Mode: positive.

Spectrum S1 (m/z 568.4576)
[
[368.3531, 1000] C23H46NO2+
[311.2955, 341] C20H39O2+
[369.3553, 235]
[568.4567, 184] C33H62NO6+ precursor
[123.1171, 183] C9H15+
[102.0912, 104] C5H12NO+
[312.2986, 72]
[394.3675, 64]
[370.3576, 32]
[81.0719, 21]
[124.1213, 21]
]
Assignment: Ion C33H62NO6+, likely [M+H]+ of C33H61NO6; structure open. RT 338 s.
Chance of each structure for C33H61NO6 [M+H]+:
- CCCCCCCCCCCCCCCCCC(=O)OCCN1C(C)(C)CC(OC(=O)CCC(=O)O)CC1(C)C (in silico) 0.21
- not listed 0.79

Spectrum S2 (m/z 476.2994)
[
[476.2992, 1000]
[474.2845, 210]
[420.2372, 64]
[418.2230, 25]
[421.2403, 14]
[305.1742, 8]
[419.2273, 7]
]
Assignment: Ion formula probably C25H43NNaO6+. A better scan would help confirm this. RT 353 s.

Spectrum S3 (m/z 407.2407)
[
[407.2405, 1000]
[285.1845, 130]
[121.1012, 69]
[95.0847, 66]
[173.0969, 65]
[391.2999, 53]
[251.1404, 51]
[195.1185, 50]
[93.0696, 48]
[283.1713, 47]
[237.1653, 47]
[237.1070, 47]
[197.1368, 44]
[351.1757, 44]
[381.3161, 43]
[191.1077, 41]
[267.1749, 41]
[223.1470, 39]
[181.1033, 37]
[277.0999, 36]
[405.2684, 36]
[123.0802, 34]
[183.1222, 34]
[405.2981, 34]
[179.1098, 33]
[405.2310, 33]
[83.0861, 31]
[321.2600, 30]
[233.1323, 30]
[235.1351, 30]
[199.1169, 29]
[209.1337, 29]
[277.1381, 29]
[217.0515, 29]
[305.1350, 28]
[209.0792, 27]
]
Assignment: Ion formula probably C21H36NaO6+. A better scan would help confirm this. RT 358 s.

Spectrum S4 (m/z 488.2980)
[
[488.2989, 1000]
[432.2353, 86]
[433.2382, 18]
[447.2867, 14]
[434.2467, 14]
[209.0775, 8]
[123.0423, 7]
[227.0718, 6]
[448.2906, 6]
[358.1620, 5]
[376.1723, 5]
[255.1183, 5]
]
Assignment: Ion formula probably C26H43NNaO6+. A better scan would help confirm this. RT 359 s.

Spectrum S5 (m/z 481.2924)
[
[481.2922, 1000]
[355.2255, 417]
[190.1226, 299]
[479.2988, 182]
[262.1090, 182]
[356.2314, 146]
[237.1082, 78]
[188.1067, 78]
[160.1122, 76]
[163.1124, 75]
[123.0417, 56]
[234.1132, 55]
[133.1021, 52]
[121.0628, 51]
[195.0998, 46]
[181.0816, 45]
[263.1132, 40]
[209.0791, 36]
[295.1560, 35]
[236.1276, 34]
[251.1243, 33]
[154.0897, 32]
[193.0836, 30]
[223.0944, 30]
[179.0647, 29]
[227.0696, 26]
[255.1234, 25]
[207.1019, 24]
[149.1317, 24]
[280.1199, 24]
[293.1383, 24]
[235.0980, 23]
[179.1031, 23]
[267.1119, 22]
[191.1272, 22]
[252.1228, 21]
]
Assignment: Ion formula probably C28H42NaO5+. A better scan would help confirm this. RT 359 s.

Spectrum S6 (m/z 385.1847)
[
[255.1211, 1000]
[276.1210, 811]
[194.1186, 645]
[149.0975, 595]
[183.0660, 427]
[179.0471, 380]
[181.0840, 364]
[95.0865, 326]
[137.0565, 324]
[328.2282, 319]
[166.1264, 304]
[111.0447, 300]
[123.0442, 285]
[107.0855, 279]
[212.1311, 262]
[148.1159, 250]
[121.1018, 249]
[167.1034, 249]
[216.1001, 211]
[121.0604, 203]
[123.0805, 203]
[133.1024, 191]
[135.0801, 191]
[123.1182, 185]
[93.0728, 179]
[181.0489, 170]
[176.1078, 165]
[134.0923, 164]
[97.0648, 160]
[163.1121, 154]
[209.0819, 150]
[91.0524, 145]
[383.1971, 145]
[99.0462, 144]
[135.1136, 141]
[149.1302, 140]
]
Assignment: By mass alone: 163.1121 C11H15O+, 135.1136 C5H15N2O2+, 123.0805 C8H11O+, 121.1018 C9H13+, 111.0447 C6H7O2+, 107.0855 C8H11+, 97.0648 C6H9O+. No confident formula. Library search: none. RT 346 s.

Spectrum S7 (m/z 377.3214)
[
[157.1015, 1000] C12H13+
[377.3211, 579] C28H41+ precursor
[159.1162, 426]
[251.1794, 229] C19H23+
[237.1641, 189] C18H21+
[107.0863, 154] C8H11+
[252.1864, 137]
[149.1311, 136]
[197.1343, 122]
[160.1194, 121]
[253.1949, 109]
[171.1192, 106]
[211.1500, 83]
[109.0984, 81]
[131.0828, 81]
[155.0852, 81] C12H11+
[195.1173, 79] C15H15+
[142.0785, 75]
[123.0810, 71]
[291.1564, 68]
[95.0864, 66] C7H11+
[213.1660, 65]
[202.0846, 63]
[183.1204, 62]
[158.1032, 61]
[169.1007, 59]
[225.1668, 57]
[250.1755, 56]
[143.0890, 55]
[121.1018, 54] C9H13+
[249.1169, 54]
[223.1528, 54]
[105.0727, 53]
[208.1245, 53]
[83.0853, 52] C6H11+
[135.1192, 49]
]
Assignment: Ion formula probably C28H41+. RT 355 s.
Chance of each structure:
- Cc1c2c(cc3c1CCC1(C)C3CCC1C(C)C=CC(C)C(C)C)CCC=C2 as [M+H]+ 0.19
- 1alpha-hydroxyvitamin D2, C=C1C(=CC=C2CCCC3(C)C2CCC3C(C)C=CC(C)C(C)C)CC(O)CC1O as [M+H-2H2O]+ 0.09
- not listed 0.72

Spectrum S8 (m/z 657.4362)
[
[323.1865, 1000] C18H27O5+
[267.1239, 965] C14H19O5+
[415.1776, 246] C23H27O7+
[163.1125, 205] C11H15O+
[324.1901, 199]
[527.3022, 180] C31H43O7+
[471.2390, 180] C27H35O7+
[268.1275, 160]
[219.1758, 118] C15H23O+
[433.1882, 115] C23H29O8+
[149.0598, 96] C9H9O2+
[416.1792, 73]
[375.3075, 72]
[209.0795, 65]
[393.3134, 60]
[528.3053, 56]
[379.2500, 54] C22H35O5+
[341.1584, 46]
[123.0417, 46]
[237.1106, 42]
[197.0795, 42]
[181.0839, 35]
[107.0497, 34]
[223.0979, 34]
[251.1798, 34]
[472.2405, 33]
[220.1782, 31]
[489.2491, 31]
[376.3067, 30]
[137.0573, 30]
[193.0843, 30]
[255.1237, 28]
[161.0822, 28]
[269.1342, 27]
[407.2438, 27]
[159.0808, 27]
]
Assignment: Tentatively CC(C)(C)c1cc(CCC(=O)OCC(CO)(CO)COC(=O)CCc2cc(C(C)(C)C)c(O)c(C(C)(C)C)c2)cc(C(C)(C)C)c1O (C39H60O8, [M+H]+). RT 363 s.
Chance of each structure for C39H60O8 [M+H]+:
- CC(C)(C)c1cc(CCC(=O)OCC(CO)(CO)COC(=O)CCc2cc(C(C)(C)C)c(O)c(C(C)(C)C)c2)cc(C(C)(C)C)c1O 0.63
- CC(C)(C)c1cc(CCC(=O)OCC(C)(COC(=O)CCc2cc(C(C)(C)C)c(O)c(C(C)(C)C)c2)C(O)O)cc(C(C)(C)C)c1O 0.07
- not listed 0.30

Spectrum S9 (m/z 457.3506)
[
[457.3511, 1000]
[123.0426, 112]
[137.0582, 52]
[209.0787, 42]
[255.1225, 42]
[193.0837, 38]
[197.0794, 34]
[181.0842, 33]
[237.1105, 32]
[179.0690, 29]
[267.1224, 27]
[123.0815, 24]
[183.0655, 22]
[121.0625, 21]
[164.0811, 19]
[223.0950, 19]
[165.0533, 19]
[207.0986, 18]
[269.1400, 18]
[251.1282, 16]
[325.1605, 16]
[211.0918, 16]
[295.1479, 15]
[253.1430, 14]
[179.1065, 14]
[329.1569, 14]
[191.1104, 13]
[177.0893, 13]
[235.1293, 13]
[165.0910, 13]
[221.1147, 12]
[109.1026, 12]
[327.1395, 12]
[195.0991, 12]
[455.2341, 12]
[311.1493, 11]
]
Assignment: No confident formula. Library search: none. RT 363 s.

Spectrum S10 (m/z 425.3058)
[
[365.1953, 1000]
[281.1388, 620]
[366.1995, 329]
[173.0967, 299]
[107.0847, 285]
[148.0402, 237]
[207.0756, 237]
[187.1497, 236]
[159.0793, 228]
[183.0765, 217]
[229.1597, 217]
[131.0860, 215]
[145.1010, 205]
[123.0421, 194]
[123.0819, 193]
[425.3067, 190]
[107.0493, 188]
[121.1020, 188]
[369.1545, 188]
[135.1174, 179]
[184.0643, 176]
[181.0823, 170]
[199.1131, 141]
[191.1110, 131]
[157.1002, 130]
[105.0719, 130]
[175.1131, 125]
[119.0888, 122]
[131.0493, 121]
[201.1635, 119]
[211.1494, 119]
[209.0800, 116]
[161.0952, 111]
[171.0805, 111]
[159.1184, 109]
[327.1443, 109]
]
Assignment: Ion formula probably C28H41O3+. A better scan would help confirm this. RT 340 s.

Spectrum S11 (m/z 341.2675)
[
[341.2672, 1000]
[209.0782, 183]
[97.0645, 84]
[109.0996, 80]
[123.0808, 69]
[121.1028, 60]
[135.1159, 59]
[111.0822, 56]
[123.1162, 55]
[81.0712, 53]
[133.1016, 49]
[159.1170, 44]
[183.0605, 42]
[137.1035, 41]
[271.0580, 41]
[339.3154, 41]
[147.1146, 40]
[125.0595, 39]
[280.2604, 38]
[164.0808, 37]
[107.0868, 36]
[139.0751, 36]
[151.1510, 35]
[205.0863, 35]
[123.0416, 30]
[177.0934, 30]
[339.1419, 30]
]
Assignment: By mass alone: 133.1016 C10H13+, 123.0808 C8H11O+. No confident formula. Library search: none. RT 338 s.

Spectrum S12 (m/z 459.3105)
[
[149.1324, 1000] C11H17+
[315.2335, 893] C21H31O2+
[316.2358, 295]
[457.3477, 269]
[245.1543, 267] C16H21O2+
[191.1083, 254] C12H15O2+
[219.2095, 246]
[107.0865, 229] C8H11+
[147.1180, 225] C11H15+
[135.1164, 205] C10H15+
[123.0410, 188]
[109.1027, 167]
[163.1484, 157] C12H19+
[137.0571, 149]
[95.0858, 142] C7H11+
[457.3110, 136]
[150.1369, 132]
[231.1382, 120] C15H19O2+
[121.1019, 119] C9H13+
[173.0958, 111] C12H13O+
[125.1334, 111] C9H17+
[165.0917, 111] C10H13O2+
[133.1013, 108] C10H13+
[145.1026, 99] C11H13+
[207.1033, 92] C12H15O3+
[93.0708, 88] C7H9+
[123.0811, 83] C8H11O+
[121.0632, 77]
[199.1474, 76]
[177.0878, 73]
[201.1303, 70]
[197.0793, 67]
[246.1583, 67]
[269.1374, 65]
[123.1175, 61] C9H15+
[137.1306, 60]
]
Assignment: Ion C28H43O5+, likely [M+H]+ of C28H42O5; structure open. RT 359 s.
Chance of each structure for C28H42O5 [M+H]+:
- Chaxine B, CC(C)C(C)C=CC(C)C1CCC2C(=CC(=O)OC3(C)CCC(O)CC3=O)C(=O)CCC21C 0.31
- not listed 0.69

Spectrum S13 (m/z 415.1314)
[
[345.1263, 1000] C20H22ClO3+
[347.1237, 265]
[415.1313, 205] C23H24ClO5+ precursor
[346.1307, 197]
[373.1204, 164]
[400.1101, 93]
[195.0214, 84] C10H8ClO2+
[123.1166, 69] C9H15+
[375.1186, 65]
[275.1224, 64]
[289.0634, 62] C16H14ClO3+
[105.0346, 60] C7H5O+
[387.1375, 57] C22H24ClO4+
[301.0629, 51] C17H14ClO3+
[317.1338, 50]
[121.1014, 50] C9H13+
[348.1247, 47]
[222.0084, 47]
[303.1154, 42] C18H20ClO2+
[309.1508, 41]
[135.1174, 35]
[276.9911, 34]
[209.0786, 34]
[372.1127, 34]
[247.0537, 34]
[95.0857, 33]
[223.0184, 32]
[261.0681, 32]
[109.1025, 30]
[343.0720, 28]
[81.0725, 27]
[331.1149, 27]
[318.0902, 26]
[316.0896, 26]
[97.0650, 26]
[123.0434, 24]
]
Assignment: Ion C23H24ClO5+, likely [M+H]+ of C23H23ClO5; structure open. RT 341 s.
Chance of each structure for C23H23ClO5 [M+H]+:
- Rubrorotiorin, CCC(C)C=C(C)C=CC1=CC2=C(Cl)C(=O)C3(C)OC(=O)C(C(C)=O)=C3C2=CO1 0.35
- CCC(C)C=C(C)C=CC1=CC2=C(Cl)C3=C(C(C)=O)C(=O)OC3(C)C(=O)C2=CO1 0.16
- not listed 0.49

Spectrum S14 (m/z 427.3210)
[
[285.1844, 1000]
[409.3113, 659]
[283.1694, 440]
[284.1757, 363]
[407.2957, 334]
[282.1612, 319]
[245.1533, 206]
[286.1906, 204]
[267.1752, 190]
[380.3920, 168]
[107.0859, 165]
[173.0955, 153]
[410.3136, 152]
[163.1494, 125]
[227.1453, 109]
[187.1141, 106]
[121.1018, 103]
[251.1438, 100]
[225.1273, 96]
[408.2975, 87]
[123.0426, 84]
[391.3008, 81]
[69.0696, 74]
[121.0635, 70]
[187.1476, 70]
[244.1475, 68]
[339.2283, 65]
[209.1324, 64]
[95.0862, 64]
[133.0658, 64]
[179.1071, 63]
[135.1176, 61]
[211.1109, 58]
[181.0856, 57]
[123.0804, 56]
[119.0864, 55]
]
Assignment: Ion formula probably C28H43O3+. A better scan would help confirm this. RT 358 s.

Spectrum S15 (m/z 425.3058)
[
[245.1541, 1000] C16H21O2+
[244.1465, 584] C16H20O2+•
[163.1491, 379] C12H19+
[425.3052, 318] C28H41O3+ precursor
[187.1123, 306] C13H15O+
[107.0865, 302] C8H11+
[380.3921, 238]
[123.0418, 214]
[209.0784, 201]
[153.0800, 174]
[189.0918, 171] C12H13O2+
[246.1587, 164]
[423.2918, 160]
[93.0703, 155] C7H9+
[173.0965, 152] C12H13O+
[185.1332, 151] C14H17+
[121.1014, 147] C9H13+
[267.1231, 132]
[227.1427, 125]
[135.1170, 120] C10H15+
[145.1019, 113] C11H13+
[121.0650, 113] C8H9O+
[187.1488, 111] C14H19+
[223.0952, 105]
[123.0809, 104] C8H11O+
[83.0862, 95] C6H11+
[243.1388, 95] C16H19O2+
[407.3002, 92]
[109.1015, 92] C8H13+
[237.1097, 91]
[159.0796, 87]
[229.1601, 87] C16H21O+
[137.0957, 85] C9H13O+
[177.0901, 81]
[283.1708, 76] C19H23O2+
[163.1132, 76] C11H15O+
]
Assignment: Ion formula probably C28H41O3+. RT 362 s.

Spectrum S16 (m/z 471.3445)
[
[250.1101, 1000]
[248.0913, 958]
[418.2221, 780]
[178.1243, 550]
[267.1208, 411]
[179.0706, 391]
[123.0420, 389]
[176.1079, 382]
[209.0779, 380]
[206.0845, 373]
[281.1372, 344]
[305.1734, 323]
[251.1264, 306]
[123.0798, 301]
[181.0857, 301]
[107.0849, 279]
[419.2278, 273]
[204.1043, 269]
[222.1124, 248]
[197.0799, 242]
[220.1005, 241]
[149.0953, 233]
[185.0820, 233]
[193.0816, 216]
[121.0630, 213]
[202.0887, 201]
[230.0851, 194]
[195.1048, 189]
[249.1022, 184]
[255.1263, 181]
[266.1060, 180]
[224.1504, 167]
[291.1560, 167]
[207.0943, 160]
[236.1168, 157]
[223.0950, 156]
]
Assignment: Ion formula probably C25H47N2O6+. Another ion of the same compound would help confirm this. RT 354 s.

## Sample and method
Species: Thielavia terricola
Mass spectrometer: impact HD
Preparation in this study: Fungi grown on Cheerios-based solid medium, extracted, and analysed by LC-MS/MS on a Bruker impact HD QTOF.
Medium: Cheerios-based medium
Material: fungal culture extract
Study: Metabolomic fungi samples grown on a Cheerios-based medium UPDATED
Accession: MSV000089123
